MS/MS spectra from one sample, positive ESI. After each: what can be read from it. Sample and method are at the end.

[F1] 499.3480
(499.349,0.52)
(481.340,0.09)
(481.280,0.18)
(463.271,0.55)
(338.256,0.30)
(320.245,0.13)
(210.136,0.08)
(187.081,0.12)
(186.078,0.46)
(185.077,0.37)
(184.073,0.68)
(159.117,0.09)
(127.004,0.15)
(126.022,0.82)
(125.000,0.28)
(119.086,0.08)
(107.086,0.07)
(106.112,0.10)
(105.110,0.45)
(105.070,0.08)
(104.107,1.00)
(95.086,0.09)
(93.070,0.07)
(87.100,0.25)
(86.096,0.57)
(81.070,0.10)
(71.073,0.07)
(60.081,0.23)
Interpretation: Low-mass fragments fit 159.117 C12H15+, 119.086 C9H11+, 107.086 C8H11+, 105.070 C8H9+, 104.107 C5H14NO+, 95.086 C7H11+, 93.070 C7H9+, 86.096 C5H12N+, 81.070 C6H9+, 60.081 C3H10N+. Possible markers: 104.107 (choline). Retention 180 s.

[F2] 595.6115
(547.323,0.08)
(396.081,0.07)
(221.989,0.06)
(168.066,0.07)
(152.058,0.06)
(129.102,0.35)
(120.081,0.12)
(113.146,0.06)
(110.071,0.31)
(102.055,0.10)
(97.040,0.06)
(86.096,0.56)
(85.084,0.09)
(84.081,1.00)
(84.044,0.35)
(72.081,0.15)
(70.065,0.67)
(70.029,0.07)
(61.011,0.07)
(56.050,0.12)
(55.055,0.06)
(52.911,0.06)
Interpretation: Ranked ion formulas (unconfirmed): C38H79N2O2+ 0.19. Low-mass fragments fit 168.066 C8H10NO3+, 129.102 C6H13N2O+, 120.081 C8H10N+, 110.071 C5H8N3+, 102.055 C4H8NO2+, 97.040 C4H5N2O+, 86.096 C5H12N+, 84.081 C5H10N+, 84.044 C4H6NO+, 72.081 C4H10N+, 70.065 C4H8N+, 70.029 C3H4NO+, 56.050 C3H6N+, 55.055 C4H7+. Possible markers: 110.071 (histidine immonium), 86.096 (leucine or isoleucine immonium), 84.081 (lysine or pipecolate immonium). Retention 368 s.

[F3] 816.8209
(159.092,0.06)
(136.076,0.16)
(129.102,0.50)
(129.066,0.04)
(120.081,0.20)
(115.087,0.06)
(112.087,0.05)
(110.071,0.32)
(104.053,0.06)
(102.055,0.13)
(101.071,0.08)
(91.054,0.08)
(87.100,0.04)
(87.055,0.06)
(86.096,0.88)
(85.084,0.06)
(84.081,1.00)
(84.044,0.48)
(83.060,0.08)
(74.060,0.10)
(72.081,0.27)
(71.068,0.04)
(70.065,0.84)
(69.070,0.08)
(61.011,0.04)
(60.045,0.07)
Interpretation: Low-mass fragments fit 136.076 C8H10NO+, 129.102 C6H13N2O+, 120.081 C8H10N+, 115.087 C5H11N2O+, 112.087 C5H10N3+, 110.071 C5H8N3+, 102.055 C4H8NO2+, 101.071 C4H9N2O+, 91.054 C7H7+, 87.055 C3H7N2O+, 86.096 C5H12N+, 84.081 C5H10N+, 84.044 C4H6NO+, 83.060 C4H7N2+, 74.060 C3H8NO+, 72.081 C4H10N+, 70.065 C4H8N+, 69.070 C5H9+, 60.045 C2H6NO+. Possible markers: 136.076 (tyrosine immonium), 120.081 (phenylalanine immonium), 110.071 (histidine immonium). Retention 361 s.

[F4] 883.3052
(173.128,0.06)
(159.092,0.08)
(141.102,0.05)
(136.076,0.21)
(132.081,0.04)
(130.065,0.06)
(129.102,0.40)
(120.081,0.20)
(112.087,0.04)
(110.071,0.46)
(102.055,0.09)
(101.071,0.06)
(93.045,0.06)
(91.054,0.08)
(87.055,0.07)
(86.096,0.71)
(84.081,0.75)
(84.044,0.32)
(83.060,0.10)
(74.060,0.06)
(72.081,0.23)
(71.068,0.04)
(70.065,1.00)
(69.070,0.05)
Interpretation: Low-mass fragments fit 173.128 C8H17N2O2+, 159.092 C10H11N2+, 141.102 C7H13N2O+, 136.076 C8H10NO+, 130.065 C9H8N+, 129.102 C6H13N2O+, 120.081 C8H10N+, 110.071 C5H8N3+, 102.055 C4H8NO2+, 101.071 C4H9N2O+, 93.045 C5H5N2+, 91.054 C7H7+, 87.055 C3H7N2O+, 86.096 C5H12N+, 84.081 C5H10N+, 84.044 C4H6NO+, 83.060 C4H7N2+, 74.060 C3H8NO+, 72.081 C4H10N+, 70.065 C4H8N+, 69.070 C5H9+. Possible markers: 136.076 (tyrosine immonium), 120.081 (phenylalanine immonium), 110.071 (histidine immonium). Retention 362 s.

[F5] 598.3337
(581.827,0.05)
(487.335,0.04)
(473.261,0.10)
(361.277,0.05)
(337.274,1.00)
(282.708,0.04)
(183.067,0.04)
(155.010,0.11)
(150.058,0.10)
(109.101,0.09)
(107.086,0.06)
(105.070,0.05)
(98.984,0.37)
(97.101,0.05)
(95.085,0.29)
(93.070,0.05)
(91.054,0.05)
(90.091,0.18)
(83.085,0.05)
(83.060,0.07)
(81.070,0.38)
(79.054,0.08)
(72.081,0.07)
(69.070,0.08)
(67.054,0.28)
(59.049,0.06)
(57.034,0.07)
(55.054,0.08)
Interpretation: Ranked ion formulas (unconfirmed): C27H53NO11P+ 0.47. Low-mass fragments fit 109.101 C8H13+, 107.086 C8H11+, 105.070 C8H9+, 95.085 C7H11+, 93.070 C7H9+, 91.054 C7H7+, 90.091 C4H12NO+, 83.060 C4H7N2+, 81.070 C6H9+, 79.054 C6H7+, 72.081 C4H10N+, 69.070 C5H9+, 67.054 C5H7+, 59.049 C3H7O+, 57.034 C3H5O+, 55.054 C4H7+. Retention 267 s.

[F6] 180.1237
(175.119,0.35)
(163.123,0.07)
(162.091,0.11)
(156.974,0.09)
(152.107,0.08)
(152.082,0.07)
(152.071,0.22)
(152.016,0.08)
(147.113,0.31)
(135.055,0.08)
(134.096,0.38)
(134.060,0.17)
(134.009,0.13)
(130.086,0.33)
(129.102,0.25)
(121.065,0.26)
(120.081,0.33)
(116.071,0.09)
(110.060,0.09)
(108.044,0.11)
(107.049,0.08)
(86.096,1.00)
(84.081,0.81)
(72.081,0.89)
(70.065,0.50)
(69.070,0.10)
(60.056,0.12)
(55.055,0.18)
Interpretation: Low-mass fragments fit 134.096 C9H12N+, 129.102 C6H13N2O+, 110.060 C6H8NO+, 107.049 C7H7O+, 86.096 C5H12N+, 72.081 C4H10N+. Possible markers: 86.096 (leucine or isoleucine immonium). Retention 45 s.

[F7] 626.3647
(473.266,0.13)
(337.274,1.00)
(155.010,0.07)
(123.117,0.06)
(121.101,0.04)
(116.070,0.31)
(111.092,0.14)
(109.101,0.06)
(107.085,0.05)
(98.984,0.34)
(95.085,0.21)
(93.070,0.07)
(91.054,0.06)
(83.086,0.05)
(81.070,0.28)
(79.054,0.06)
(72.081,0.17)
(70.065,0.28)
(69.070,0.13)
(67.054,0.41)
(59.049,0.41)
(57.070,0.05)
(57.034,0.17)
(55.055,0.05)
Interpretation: Low-mass fragments fit 123.117 C9H15+, 116.070 C5H10NO2+, 111.092 C6H11N2+, 109.101 C8H13+, 107.085 C8H11+, 95.085 C7H11+, 93.070 C7H9+, 91.054 C7H7+, 81.070 C6H9+, 79.054 C6H7+, 72.081 C4H10N+, 70.065 C4H8N+, 69.070 C5H9+, 67.054 C5H7+, 59.049 C3H7O+, 57.034 C3H5O+, 55.055 C4H7+. Possible markers: 70.065 (proline immonium). Retention 250 s.

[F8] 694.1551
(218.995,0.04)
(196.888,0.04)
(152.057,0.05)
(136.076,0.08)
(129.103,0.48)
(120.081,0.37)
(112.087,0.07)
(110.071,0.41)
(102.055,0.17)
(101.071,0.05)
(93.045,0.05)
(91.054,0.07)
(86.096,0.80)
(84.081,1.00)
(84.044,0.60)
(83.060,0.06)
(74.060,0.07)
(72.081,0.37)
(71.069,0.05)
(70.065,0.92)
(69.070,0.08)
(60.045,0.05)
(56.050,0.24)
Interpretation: Ranked ion formulas (unconfirmed): C29H32N3O15S+ 0.39. Low-mass fragments fit 136.076 C8H10NO+, 129.103 C6H13N2O+, 120.081 C8H10N+, 112.087 C5H10N3+, 110.071 C5H8N3+, 102.055 C4H8NO2+, 93.045 C5H5N2+, 91.054 C7H7+, 86.096 C5H12N+, 84.081 C5H10N+, 84.044 C4H6NO+, 83.060 C4H7N2+, 74.060 C3H8NO+, 72.081 C4H10N+, 70.065 C4H8N+, 69.070 C5H9+, 60.045 C2H6NO+, 56.050 C3H6N+. Possible markers: 120.081 (phenylalanine immonium), 110.071 (histidine immonium), 86.096 (leucine or isoleucine immonium). Retention 373 s.

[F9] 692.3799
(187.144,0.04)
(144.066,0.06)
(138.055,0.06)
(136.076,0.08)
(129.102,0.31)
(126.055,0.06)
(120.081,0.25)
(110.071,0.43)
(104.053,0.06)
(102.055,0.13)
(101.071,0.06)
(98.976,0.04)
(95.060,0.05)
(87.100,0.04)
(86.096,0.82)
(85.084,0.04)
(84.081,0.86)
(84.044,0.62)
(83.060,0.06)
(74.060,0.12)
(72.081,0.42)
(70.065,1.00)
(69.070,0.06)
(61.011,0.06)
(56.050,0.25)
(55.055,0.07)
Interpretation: Low-mass fragments fit 144.066 C6H10NO3+, 138.055 C7H8NO2+, 136.076 C8H10NO+, 129.102 C6H13N2O+, 120.081 C8H10N+, 110.071 C5H8N3+, 102.055 C4H8NO2+, 101.071 C4H9N2O+, 86.096 C5H12N+, 84.081 C5H10N+, 84.044 C4H6NO+, 83.060 C4H7N2+, 74.060 C3H8NO+, 72.081 C4H10N+, 70.065 C4H8N+, 69.070 C5H9+, 56.050 C3H6N+, 55.055 C4H7+. Possible markers: 120.081 (phenylalanine immonium), 110.071 (histidine immonium), 86.096 (leucine or isoleucine immonium). Retention 354 s.

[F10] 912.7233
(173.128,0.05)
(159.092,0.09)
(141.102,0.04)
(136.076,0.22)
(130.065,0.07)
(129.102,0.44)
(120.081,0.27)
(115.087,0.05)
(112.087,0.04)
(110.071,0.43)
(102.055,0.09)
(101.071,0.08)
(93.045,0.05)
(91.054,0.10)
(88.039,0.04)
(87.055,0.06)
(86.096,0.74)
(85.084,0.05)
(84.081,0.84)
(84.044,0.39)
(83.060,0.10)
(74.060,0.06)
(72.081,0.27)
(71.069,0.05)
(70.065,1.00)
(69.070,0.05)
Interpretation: Low-mass fragments fit 159.092 C10H11N2+, 136.076 C8H10NO+, 130.065 C9H8N+, 129.102 C6H13N2O+, 120.081 C8H10N+, 110.071 C5H8N3+, 102.055 C4H8NO2+, 101.071 C4H9N2O+, 93.045 C5H5N2+, 91.054 C7H7+, 87.055 C3H7N2O+, 86.096 C5H12N+, 84.081 C5H10N+, 84.044 C4H6NO+, 83.060 C4H7N2+, 74.060 C3H8NO+, 72.081 C4H10N+, 70.065 C4H8N+, 69.070 C5H9+. Possible markers: 136.076 (tyrosine immonium), 120.081 (phenylalanine immonium), 110.071 (histidine immonium). Retention 360 s.

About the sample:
Source: Mus musculus
Mass spectrometer: Q Exactive
Preparation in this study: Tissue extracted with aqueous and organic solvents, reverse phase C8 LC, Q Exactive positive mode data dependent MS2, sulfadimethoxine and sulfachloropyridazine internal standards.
Time: 12 days post infection
Health: healthy
Treatment: uninfected control
Setting: jejunum
Material: small intestine tissue
Distance from anus: 35 cm
Method: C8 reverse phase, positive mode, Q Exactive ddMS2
Project: Mice GIMap Small-Intestine Positive
MassIVE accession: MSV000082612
